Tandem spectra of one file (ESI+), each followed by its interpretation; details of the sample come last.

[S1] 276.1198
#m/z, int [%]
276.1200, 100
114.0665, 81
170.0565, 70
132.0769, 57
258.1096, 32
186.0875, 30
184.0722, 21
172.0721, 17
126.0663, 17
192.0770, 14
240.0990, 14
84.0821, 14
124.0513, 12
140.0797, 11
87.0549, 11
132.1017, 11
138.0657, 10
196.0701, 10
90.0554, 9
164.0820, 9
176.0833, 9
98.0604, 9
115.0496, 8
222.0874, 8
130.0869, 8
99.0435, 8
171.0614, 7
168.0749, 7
Tentative composition C10H18N3O6+. The call may need more than this one scan. Retention time: 16 s.
Assigned peaks: 276.1200 = precursor; 258.1096 = C10H16N3O5+; 240.0990 = C10H14N3O4+; 222.0874 = C10H12N3O3+; 192.0770 = C9H10N3O2+; 186.0875 = C7H12N3O3+; 184.0722 = C7H10N3O3+; 176.0833 = C9H10N3O+; 172.0721 = C6H10N3O3+; 170.0565 = C6H8N3O3+; 164.0820 = C8H10N3O+; 138.0657 = C6H8N3O+; 132.1017 = C6H14NO2+; 132.0769 = C4H10N3O2+; 130.0869 = C6H12NO2+; 126.0663 = C5H8N3O+; 124.0513 = C5H6N3O+; 115.0496 = C4H7N2O2+; 114.0665 = C4H8N3O+; 99.0435 = C5H7O2+; 98.0604 = C5H8NO+; 90.0554 = C3H8NO2+; 87.0549 = C3H7N2O+; 84.0821 = C5H10N+

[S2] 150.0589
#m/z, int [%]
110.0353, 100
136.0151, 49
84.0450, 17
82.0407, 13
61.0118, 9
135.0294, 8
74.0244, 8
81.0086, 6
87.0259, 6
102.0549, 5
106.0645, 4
Tentative composition C5H12NO2S+. Much of the strong signal is not assigned to this ion. Retention time: 21 s.

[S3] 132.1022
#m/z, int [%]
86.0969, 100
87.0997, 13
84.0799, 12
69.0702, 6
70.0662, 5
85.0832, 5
Tentatively Leucine, CC(C)CC(N)C(=O)O or a related isomer (C6H13NO2, [M+H]+). Retention time: 22 s.
Chance of each structure for C6H13NO2 [M+H]+: Leucine, CC(C)CC(N)C(=O)O 0.59; Isoleucine, CCC(C)C(N)C(=O)O 0.09; other 0.32
Assigned peaks: 86.0969 = C5H12N+; 84.0799 = C5H10N+; 70.0662 = C4H8N+; 69.0702 = C5H9+

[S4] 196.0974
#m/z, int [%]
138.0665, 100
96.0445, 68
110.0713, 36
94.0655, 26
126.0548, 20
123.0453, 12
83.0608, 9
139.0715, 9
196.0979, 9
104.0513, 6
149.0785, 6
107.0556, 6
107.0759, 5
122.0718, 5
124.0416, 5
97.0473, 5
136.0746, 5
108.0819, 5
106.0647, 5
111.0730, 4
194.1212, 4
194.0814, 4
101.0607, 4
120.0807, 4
Ion formula C10H14NO3+; adduct and structure open. A better scan would help confirm this. Retention time: 25 s.

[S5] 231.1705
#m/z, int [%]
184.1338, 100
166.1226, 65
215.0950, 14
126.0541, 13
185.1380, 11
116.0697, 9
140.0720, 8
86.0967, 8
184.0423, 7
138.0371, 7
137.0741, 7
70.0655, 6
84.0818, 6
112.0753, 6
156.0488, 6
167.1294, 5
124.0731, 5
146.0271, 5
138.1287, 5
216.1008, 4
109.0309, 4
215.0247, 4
C11H23N2O3+; most likely C11H22N2O3 as [M+H]+. No structure assigned. A better scan would help confirm this. Retention time: 48 s.
Assigned peaks: 184.1338 = C10H18NO2+; 166.1226 = C10H16NO+; 138.1287 = C9H16N+; 126.0541 = C6H8NO2+; 116.0697 = C5H10NO2+; 112.0753 = C6H10NO+; 86.0967 = C5H12N+; 84.0818 = C5H10N+; 70.0655 = C4H8N+

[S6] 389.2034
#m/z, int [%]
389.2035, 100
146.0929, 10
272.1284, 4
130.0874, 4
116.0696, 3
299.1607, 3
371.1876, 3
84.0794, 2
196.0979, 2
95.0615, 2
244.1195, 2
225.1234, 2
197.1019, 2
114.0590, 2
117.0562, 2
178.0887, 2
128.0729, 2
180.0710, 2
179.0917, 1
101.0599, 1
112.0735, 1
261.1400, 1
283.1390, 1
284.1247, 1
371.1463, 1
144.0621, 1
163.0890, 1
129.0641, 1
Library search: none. Formula: undetermined. By mass alone: 130.0874 C6H12NO2+, 95.0615 C5H7N2+. Retention time: 50 s.

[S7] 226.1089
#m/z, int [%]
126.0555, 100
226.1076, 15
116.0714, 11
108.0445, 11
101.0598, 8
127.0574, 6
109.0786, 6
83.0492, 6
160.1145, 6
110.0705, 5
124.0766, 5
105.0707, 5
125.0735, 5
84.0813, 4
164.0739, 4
C11H16NO4+; most likely C11H15NO4 as [M+H]+. No structure assigned. A better scan would help confirm this. Retention time: 55 s.
Chance of each structure for C11H15NO4 [M+H]+: 5-(3-hydroxy-2-methyl-4-oxo-1-pyridinyl)pentanoic acid, Cc1c(O)c(=O)ccn1CCCCC(=O)O 0.18; other 0.82
Assigned peaks: 226.1076 = precursor; 126.0555 = C6H8NO2+; 124.0766 = C7H10NO+; 116.0714 = C5H10NO2+; 108.0445 = C6H6NO+; 105.0707 = C8H9+; 101.0598 = C5H9O2+; 84.0813 = C5H10N+; 83.0492 = C5H7O+

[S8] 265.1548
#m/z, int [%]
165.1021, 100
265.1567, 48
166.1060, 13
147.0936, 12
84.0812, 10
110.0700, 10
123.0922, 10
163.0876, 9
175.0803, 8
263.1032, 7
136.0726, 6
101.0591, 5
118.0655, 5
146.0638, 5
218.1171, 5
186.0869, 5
Tentative composition C14H21N2O3+. A better scan would help confirm this. Retention time: 60 s.
Assigned peaks: 265.1567 = precursor; 218.1171 = C13H16NO2+; 165.1021 = C9H13N2O+; 163.0876 = C9H11N2O+; 123.0922 = C7H11N2+; 118.0655 = C8H8N+; 101.0591 = C5H9O2+; 84.0812 = C5H10N+

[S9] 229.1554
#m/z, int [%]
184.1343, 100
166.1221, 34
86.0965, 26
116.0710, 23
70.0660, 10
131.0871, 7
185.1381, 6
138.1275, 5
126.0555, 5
C11H21N2O3+; most likely C11H20N2O3 as [M+H]+. No structure assigned. Retention time: 65 s.
Assigned peaks: 184.1343 = C10H18NO2+; 166.1221 = C10H16NO+; 138.1275 = C9H16N+; 131.0871 = C10H11+; 126.0555 = C6H8NO2+; 116.0710 = C5H10NO2+; 86.0965 = C5H12N+; 70.0660 = C4H8N+

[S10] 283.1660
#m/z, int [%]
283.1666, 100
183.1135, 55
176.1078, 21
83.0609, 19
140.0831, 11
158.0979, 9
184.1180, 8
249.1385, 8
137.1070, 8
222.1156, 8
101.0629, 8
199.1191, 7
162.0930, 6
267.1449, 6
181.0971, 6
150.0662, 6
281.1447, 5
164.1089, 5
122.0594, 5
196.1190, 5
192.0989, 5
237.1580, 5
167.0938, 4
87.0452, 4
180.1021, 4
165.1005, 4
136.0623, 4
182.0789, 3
Tentative composition C14H23N2O4+. Retention time: 84 s.
Assigned peaks: 283.1666 = precursor; 183.1135 = C9H15N2O2+; 181.0971 = C9H13N2O2+; 176.1078 = C11H14NO+; 162.0930 = C10H12NO+; 158.0979 = C11H12N+; 137.1070 = C8H13N2+; 122.0594 = C7H8NO+; 87.0452 = C4H7O2+; 83.0609 = C4H7N2+

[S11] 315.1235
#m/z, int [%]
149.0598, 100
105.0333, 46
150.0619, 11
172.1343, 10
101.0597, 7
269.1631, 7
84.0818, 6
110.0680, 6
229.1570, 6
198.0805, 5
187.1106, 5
[M+H]+ of C18H18O5, probably Diethylene glycol dibenzoate, O=C(OCCOCCOC(=O)c1ccccc1)c1ccccc1. A better scan would help confirm this. Retention time: 97 s.
Chance of each structure for C18H18O5 [M+H]+: Diethylene glycol dibenzoate, O=C(OCCOCCOC(=O)c1ccccc1)c1ccccc1 0.80; other 0.20
Assigned peaks: 149.0598 = C9H9O2+ (piece *CCOC(=O)c1ccccc1); 105.0333 = C7H5O+ benzoyl; 101.0597 = C5H9O2+

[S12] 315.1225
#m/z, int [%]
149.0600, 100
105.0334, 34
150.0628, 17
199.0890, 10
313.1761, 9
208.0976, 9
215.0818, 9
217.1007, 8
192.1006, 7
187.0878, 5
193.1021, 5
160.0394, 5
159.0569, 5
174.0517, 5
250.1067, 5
[M+H]+ of C18H18O5, probably Diethylene glycol dibenzoate, O=C(OCCOCCOC(=O)c1ccccc1)c1ccccc1. Retention time: 126 s.
Chance of each structure for C18H18O5 [M+H]+: Diethylene glycol dibenzoate, O=C(OCCOCCOC(=O)c1ccccc1)c1ccccc1 0.80; other 0.20
Assigned peaks: 217.1007 = C17H13+; 193.1021 = C15H13+; 149.0600 = C9H9O2+ (piece *CCOC(=O)c1ccccc1); 105.0334 = C7H5O+ benzoyl

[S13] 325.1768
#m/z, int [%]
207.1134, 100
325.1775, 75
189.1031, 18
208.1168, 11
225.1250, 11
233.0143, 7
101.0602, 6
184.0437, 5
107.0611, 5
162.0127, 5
Tentative composition C16H25N2O5+. A better scan would help confirm this. Retention time: 142 s.
Assigned peaks: 325.1775 = precursor; 225.1250 = C11H17N2O3+; 207.1134 = C11H15N2O2+; 189.1031 = C11H13N2O+; 107.0611 = C6H7N2+; 101.0602 = C5H9O2+

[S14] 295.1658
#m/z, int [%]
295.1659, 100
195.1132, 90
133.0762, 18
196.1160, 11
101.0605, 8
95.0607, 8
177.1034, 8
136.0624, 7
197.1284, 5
Tentative composition C15H23N2O4+. Retention time: 150 s.
Assigned peaks: 295.1659 = precursor; 197.1284 = C10H17N2O2+; 195.1132 = C10H15N2O2+; 177.1034 = C10H13N2O+; 133.0762 = C8H9N2+; 101.0605 = C5H9O2+; 95.0607 = C5H7N2+

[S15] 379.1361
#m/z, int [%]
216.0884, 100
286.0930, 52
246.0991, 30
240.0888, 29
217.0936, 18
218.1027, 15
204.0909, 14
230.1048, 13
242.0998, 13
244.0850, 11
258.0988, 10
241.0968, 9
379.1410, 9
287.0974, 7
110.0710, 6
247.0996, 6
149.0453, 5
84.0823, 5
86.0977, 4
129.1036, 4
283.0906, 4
C15H19N6O6+; most likely C15H18N6O6 as [M+H]+. No structure assigned. Retention time: 151 s.
Chance of each structure for C15H18N6O6 [M+H]+: COC(=O)NC(C(=O)O)C(O)Cc1c(C)nc2n(C)c3nc[nH]c3c(=O)n12 (in silico) 0.22; other 0.78
Assigned peaks: 379.1410 = precursor; 286.0930 = C13H12N5O3+; 230.1048 = C11H12N5O+; 129.1036 = C6H13N2O+; 110.0710 = C5H8N3+; 86.0977 = C5H12N+

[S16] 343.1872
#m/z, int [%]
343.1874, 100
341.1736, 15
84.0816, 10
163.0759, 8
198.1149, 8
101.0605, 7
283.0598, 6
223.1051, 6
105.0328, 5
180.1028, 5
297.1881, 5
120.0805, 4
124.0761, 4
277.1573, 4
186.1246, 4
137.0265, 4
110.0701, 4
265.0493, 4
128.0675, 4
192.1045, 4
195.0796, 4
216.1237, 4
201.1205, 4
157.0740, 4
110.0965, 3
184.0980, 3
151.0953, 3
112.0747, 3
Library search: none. Ranked ion formulas (unconfirmed): C16H27N2O6+, score 0.21. By mass alone: 110.0965 C7H12N+, 84.0816 C5H10N+. Retention time: 151 s.

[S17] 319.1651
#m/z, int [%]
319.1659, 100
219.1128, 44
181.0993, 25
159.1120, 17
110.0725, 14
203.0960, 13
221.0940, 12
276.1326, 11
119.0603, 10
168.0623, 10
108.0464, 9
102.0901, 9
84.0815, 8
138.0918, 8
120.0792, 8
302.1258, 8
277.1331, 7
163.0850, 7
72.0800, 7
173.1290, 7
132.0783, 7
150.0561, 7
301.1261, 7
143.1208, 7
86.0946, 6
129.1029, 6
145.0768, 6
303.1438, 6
Tentative composition C17H23N2O4+. A better scan would help confirm this. Retention time: 152 s.
Assigned peaks: 319.1659 = precursor; 221.0940 = C11H13N2O3+; 219.1128 = C12H15N2O2+; 173.1290 = C8H17N2O2+; 159.1120 = C7H15N2O2+; 150.0561 = C8H8NO2+; 145.0768 = C9H9N2+; 138.0918 = C8H12NO+; 129.1029 = C6H13N2O+; 119.0603 = C7H7N2+; 84.0815 = C5H10N+; 72.0800 = C4H10N+

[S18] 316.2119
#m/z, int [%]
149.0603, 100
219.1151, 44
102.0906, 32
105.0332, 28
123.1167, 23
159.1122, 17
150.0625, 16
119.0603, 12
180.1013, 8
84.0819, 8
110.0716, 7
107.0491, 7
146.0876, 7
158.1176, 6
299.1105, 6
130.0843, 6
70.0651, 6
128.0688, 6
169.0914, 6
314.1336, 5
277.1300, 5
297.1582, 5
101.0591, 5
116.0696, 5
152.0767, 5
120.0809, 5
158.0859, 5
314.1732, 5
Tentative composition C16H30NO5+. The call may need more than this one scan. Retention time: 154 s.
Assigned peaks: 158.1176 = C8H16NO2+; 149.0603 = C9H9O2+; 123.1167 = C9H15+; 120.0809 = C8H10N+; 107.0491 = C7H7O+; 105.0332 = C7H5O+; 102.0906 = C5H12NO+; 101.0591 = C5H9O2+; 84.0819 = C5H10N+; 70.0651 = C4H8N+

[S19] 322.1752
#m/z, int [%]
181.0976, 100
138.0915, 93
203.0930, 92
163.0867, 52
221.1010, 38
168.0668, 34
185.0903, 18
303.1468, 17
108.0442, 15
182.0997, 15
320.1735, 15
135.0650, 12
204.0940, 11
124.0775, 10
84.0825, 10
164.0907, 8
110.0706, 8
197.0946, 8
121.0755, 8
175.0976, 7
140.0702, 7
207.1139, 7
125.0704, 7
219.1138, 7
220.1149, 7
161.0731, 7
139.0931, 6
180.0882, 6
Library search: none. Ranked ion formulas (unconfirmed): C16H24N3O4+, score 0.20. Retention time: 156 s.

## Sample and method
Organism or sample type: Homo sapiens
Mass spectrometer: maXis
Preparation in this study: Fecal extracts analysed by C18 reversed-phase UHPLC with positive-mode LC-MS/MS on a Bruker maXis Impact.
Material: feces
Treatment: ketone supplementation with ketogenic diet
Time: post supplementation
Method: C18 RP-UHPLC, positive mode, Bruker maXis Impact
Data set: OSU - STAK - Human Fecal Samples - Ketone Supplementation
